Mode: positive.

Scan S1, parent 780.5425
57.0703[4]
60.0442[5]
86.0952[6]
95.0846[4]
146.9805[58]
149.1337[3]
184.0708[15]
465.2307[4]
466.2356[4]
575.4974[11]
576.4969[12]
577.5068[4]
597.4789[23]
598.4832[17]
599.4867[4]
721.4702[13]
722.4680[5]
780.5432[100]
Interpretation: Losses from the precursor: C3H9N to 721.4702. Ion C42H80NNaO8P+, likely [M+Na]+ of C42H80NO8P; structure open. Likely class: Glycerophospholipids. Estimated probability 0.72. Elutes at 20.3 min. CE 20.

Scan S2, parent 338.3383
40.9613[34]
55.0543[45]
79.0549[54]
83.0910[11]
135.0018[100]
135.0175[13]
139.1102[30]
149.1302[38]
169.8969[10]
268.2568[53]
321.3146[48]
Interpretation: Tentative composition C22H44NO+. Much of the strong signal is not assigned to this ion. Elutes at 20.3 min. CE 20.

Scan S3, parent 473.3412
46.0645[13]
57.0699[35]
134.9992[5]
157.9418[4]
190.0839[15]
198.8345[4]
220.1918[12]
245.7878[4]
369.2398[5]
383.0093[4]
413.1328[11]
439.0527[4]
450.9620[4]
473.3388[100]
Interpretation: Small ions: 57.0699 C4H9+, 46.0645 C2H8N+. Elutes at 20.2 min. CE 20.

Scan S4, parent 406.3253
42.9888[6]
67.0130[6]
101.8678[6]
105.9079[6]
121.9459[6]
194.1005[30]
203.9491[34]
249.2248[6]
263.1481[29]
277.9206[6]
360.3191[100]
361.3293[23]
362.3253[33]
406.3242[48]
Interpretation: Tentative composition C23H45NNaO3+. This ion alone may not settle the call. Elutes at 20.3 min. CE 20.

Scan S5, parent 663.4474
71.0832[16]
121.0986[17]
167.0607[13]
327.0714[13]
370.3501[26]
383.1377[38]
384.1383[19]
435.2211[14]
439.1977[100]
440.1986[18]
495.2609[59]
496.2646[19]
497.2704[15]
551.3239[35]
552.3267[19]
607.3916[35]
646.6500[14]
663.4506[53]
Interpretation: Ion formula C42H64O4P+; adduct and structure open. Elutes at 20.3 min. CE 20.

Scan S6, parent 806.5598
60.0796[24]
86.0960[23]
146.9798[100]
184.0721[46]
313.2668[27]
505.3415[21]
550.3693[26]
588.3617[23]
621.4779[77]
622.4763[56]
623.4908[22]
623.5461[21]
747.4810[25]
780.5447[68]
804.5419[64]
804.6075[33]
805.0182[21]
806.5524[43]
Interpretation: Tentatively the lipid PC 36:3 (C44H82NO8P, [M+Na]+). This ion alone may not settle the call. Estimated probability 0.69. Elutes at 20.3 min. CE 20.

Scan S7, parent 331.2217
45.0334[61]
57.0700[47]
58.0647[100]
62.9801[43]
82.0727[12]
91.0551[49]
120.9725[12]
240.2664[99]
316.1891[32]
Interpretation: Small ions: 58.0647 C3H8N+, 45.0334 C2H5O+. Elutes at 20.3 min. CE 20.

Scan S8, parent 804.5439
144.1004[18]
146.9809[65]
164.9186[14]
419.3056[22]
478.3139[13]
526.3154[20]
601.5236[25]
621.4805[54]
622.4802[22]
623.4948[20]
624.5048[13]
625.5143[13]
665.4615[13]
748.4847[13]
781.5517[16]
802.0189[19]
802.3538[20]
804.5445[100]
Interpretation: Losses from the precursor: C4H8 to 748.4847. Tentatively the lipid PC 36:4 (C44H80NO8P, [M+Na]+). This scan alone may not settle the call. Estimated probability 0.59. Elutes at 20.3 min. CE 20.

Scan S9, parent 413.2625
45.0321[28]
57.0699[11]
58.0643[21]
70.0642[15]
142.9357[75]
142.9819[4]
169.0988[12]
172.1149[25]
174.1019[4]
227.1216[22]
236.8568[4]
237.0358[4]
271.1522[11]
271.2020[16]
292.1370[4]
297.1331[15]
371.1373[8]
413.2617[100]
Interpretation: Small ions: 70.0642 C4H8N+, 58.0643 C3H8N+, 57.0699 C4H9+. Often a marker: 70.0642 (proline immonium); isomers are possible. The spectrum may be mixed. Elutes at 20.4 min. CE 20.

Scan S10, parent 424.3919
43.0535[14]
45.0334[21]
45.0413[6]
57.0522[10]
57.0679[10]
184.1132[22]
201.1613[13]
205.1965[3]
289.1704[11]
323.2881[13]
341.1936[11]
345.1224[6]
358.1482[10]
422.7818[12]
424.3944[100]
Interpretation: Small ions: 45.0334 C2H5O+, 43.0535 C3H7+. Elutes at 20.2 min. CE 20.

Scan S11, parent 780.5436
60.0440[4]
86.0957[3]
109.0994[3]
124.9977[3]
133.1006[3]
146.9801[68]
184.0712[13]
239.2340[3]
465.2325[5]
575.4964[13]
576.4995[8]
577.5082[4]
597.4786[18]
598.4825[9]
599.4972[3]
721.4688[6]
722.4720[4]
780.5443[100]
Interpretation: Tentatively the lipid PC 34:2 (C42H80NO8P, [M+Na]+). Estimated probability 0.66. Elutes at 20.4 min. CE 20.

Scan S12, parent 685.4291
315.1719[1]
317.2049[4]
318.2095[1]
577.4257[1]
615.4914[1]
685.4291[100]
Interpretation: Ion formula C42H63NaO4P+; adduct and structure open. This ion alone may not settle the call. Elutes at 20.3 min. CE 20.

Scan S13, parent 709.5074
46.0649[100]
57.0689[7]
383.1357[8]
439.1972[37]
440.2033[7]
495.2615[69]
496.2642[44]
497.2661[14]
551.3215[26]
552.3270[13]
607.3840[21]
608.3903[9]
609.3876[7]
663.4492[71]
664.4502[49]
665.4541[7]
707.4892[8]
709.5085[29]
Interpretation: Losses from the precursor: C2H7N to 664.4502. Small ions: 46.0649 C2H8N+. Elutes at 20.3 min. CE 20.

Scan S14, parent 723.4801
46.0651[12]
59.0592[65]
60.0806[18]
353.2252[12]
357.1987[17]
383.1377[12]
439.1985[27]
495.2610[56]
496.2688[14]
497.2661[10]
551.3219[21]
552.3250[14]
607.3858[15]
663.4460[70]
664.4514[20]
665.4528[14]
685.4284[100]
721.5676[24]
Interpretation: Small ions: 60.0806 C3H10N+, 46.0651 C2H8N+. Elutes at 20.3 min. CE 20.

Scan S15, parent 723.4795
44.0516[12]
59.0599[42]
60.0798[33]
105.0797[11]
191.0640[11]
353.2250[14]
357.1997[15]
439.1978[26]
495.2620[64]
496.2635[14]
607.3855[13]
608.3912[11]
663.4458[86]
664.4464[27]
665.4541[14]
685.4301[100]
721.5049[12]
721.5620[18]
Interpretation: Small ions: 59.0599 C2H7N2+. Elutes at 20.3 min. CE 20.

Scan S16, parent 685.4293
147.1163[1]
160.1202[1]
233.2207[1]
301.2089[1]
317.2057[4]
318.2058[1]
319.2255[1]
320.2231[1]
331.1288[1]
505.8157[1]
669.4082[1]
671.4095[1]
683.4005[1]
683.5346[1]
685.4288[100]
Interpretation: Ion formula C42H63NaO4P+; adduct and structure open. This ion alone may not settle the call. Elutes at 20.3 min. CE 20.

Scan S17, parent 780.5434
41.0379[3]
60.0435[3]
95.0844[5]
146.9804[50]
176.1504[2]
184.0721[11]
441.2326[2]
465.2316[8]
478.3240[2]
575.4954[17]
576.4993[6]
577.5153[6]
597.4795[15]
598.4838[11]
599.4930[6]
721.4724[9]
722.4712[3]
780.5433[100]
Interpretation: Losses from the precursor: C3H9N to 721.4724. Fragment formulas: 575.4954 C35H68NaO4+, 146.9804 C2H5NaO4P+. Tentatively the lipid PC 34:2 (C42H80NO8P, [M+Na]+). Estimated probability 0.65. Elutes at 20.4 min. CE 20.

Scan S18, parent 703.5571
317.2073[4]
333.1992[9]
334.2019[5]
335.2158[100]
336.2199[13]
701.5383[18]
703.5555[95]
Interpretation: Tentatively the lipid CE 18:2;O2 (C45H76O4, [M+Na]+). Estimated probability 0.52. Elutes at 20.4 min. CE 20.

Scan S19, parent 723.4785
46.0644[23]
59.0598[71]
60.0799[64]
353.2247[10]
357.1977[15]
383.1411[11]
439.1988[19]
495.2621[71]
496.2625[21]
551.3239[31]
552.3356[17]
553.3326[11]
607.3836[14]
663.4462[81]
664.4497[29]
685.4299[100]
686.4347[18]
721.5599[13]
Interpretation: Small ions: 60.0799 C3H10N+, 59.0598 C2H7N2+, 46.0644 C2H8N+. Elutes at 20.3 min. CE 20.

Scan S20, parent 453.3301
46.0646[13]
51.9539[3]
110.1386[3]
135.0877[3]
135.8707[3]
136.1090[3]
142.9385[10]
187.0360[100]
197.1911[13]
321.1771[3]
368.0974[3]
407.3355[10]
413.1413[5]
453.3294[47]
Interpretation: Small ions: 46.0646 C2H8N+. Formula candidates: C24H46N4O2P+ (score 0.46, explains 45%). Elutes at 20.3 min. CE 20.

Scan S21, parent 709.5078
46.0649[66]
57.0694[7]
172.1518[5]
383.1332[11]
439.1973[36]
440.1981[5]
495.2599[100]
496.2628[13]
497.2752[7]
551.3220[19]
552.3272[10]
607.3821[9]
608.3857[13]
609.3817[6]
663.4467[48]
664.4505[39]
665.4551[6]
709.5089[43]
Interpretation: Losses from the precursor: C2H7N to 664.4505. Small ions: 57.0694 C4H9+, 46.0649 C2H8N+. Elutes at 20.3 min. CE 20.

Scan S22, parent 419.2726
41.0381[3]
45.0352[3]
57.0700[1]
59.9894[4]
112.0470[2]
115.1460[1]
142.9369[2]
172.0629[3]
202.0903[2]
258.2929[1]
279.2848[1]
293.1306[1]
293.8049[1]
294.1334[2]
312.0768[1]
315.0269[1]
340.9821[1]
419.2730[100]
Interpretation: Small ions: 57.0700 C4H9+, 41.0381 C3H5+. Elutes at 20.3 min. CE 20.

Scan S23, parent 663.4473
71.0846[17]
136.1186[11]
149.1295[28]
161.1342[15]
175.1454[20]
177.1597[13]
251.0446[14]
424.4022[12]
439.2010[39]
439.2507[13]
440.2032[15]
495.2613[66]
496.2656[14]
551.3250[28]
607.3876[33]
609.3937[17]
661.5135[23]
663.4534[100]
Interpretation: Losses from the precursor: C4H8 to 607.3876. Small ions: 71.0846 C5H11+. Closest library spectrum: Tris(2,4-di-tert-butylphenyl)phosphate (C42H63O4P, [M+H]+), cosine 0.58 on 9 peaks; too weak to name it. Elutes at 20.3 min. CE 20.

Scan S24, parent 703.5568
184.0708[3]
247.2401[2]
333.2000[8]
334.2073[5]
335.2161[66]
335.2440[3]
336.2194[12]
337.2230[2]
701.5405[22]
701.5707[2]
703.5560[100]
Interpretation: Ion C45H76NaO4+, likely [M+Na]+ of C45H76O4; structure open. This scan alone may not settle the call. Estimated probability 0.70. Elutes at 20.4 min. CE 20.

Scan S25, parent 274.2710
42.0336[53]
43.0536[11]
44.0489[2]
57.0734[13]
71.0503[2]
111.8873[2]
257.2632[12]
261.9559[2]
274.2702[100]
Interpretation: Small ions: 43.0536 C3H7+, 42.0336 C2H4N+. Formula candidates: C16H36NO2+ (score 0.56, explains 51%). Elutes at 20.3 min. CE 20.

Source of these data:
Organism or sample type: Homo sapiens
Instrument: Bruker TIMS tof MS
Study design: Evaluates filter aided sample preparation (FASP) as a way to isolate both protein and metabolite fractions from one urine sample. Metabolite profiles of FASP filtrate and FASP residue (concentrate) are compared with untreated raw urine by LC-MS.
Material: urine
Extract: FASP residue (concentrate)
Sample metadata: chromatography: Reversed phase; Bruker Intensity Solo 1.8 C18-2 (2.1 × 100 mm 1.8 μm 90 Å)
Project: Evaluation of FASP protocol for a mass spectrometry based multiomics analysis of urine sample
